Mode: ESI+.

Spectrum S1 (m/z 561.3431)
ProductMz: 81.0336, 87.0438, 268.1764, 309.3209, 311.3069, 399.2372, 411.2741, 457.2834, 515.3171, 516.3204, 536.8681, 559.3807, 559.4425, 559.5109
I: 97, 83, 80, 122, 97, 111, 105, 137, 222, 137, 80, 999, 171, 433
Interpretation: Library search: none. Formula: undetermined. Losses from the precursor: CH3NO to 516.3204. Small ions: 87.0438 C4H7O2+, 81.0336 C5H5O+. Observed at 10.2 min.

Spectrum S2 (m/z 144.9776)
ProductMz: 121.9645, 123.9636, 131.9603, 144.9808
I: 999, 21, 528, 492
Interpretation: Reads as inorganic or metal-containing ion. Observed at 10.2 min.

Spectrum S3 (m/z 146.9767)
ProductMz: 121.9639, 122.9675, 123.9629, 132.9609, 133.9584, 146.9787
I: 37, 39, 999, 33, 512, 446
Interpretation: Reads as inorganic or metal-containing ion. Observed at 10.2 min.

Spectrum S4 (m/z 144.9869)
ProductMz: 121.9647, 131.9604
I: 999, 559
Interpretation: Reads as inorganic or metal-containing ion. Observed at 10.2 min.

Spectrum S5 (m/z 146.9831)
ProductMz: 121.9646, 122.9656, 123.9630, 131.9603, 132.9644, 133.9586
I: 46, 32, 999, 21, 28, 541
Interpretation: Reads as inorganic or metal-containing ion. Observed at 10.2 min.

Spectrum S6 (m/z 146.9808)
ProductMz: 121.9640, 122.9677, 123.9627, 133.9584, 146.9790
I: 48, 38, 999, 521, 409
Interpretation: Reads as inorganic or metal-containing ion. Observed at 10.3 min.

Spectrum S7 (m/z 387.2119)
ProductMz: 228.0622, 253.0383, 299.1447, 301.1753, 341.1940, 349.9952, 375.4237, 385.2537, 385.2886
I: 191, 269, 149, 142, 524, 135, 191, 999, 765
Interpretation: Best ion formula, uncertain: C22H31N2O2S+. This scan alone may not settle the call. Observed at 10.3 min.

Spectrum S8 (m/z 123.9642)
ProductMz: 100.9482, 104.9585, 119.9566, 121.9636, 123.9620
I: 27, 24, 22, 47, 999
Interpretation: Reads as inorganic or metal-containing ion. Observed at 10.4 min.

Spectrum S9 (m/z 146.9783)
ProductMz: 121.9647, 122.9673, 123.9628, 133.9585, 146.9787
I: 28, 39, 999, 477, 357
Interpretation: Reads as inorganic or metal-containing ion. Observed at 10.4 min.

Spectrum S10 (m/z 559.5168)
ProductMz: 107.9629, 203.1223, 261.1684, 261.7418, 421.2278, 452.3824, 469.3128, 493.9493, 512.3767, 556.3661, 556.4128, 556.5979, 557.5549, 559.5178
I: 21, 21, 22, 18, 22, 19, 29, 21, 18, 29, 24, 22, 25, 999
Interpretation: Best ion formula, uncertain: C34H68N2NaO2+. This ion alone may not settle the call. Observed at 10.5 min.

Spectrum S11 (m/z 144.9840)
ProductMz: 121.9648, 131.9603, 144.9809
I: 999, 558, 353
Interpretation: Best ion formula, uncertain: C5H2N2NaS+. This scan alone may not settle the call. Much of the strong signal is not assigned to this ion. Observed at 10.5 min.

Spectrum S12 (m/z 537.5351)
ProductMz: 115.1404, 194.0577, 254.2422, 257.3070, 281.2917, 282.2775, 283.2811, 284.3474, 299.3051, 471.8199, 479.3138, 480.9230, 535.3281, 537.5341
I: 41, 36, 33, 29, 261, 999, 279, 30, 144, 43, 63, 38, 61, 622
ion: -, -, -, -, -, C18H36NO+, -, -, C18H39N2O+, -, -, -, -, C34H69N2O2+ (precursor)
Interpretation: Tentatively N-[2-(hexadecanoylamino)ethyl]hexadecanamide, CCCCCCCCCCCCCCCC(=O)NCCNC(=O)CCCCCCCCCCCCCCC or a related isomer (C34H68N2O2, [M+H]+). Likely class: Fatty Acyls. Observed at 10.5 min.
Candidates for C34H68N2O2 [M+H]+, with the chance of each: N-[2-(hexadecanoylamino)ethyl]hexadecanamide, CCCCCCCCCCCCCCCC(=O)NCCNC(=O)CCCCCCCCCCCCCCC: 68%; none of these: 32%

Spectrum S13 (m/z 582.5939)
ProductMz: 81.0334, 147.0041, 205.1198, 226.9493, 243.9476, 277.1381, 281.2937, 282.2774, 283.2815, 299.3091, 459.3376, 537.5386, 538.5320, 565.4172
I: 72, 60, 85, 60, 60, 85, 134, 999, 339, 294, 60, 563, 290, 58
ion: C5H5O+, -, -, -, -, -, C18H37N2+, C18H36NO+, -, -, -, -, C33H68N3O2+ loss of C3H8, -
Interpretation: Best ion formula, uncertain: C36H76N3O2+. This scan alone may not settle the call. Observed at 10.5 min.
Candidates for C36H72N2O2 [M+NH4]+, with the chance of each: N-[2-(hexadecanoylamino)ethyl]octadecanamide, CCCCCCCCCCCCCCCCCC(=O)NCCNC(=O)CCCCCCCCCCCCCCC: 30%; none of these: 70%

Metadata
Organism: Homo sapiens
Acquired on: maXis
Study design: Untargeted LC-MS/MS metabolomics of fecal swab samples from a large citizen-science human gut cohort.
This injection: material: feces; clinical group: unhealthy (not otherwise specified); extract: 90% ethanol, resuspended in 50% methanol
Title: AmericanGut3K dataset
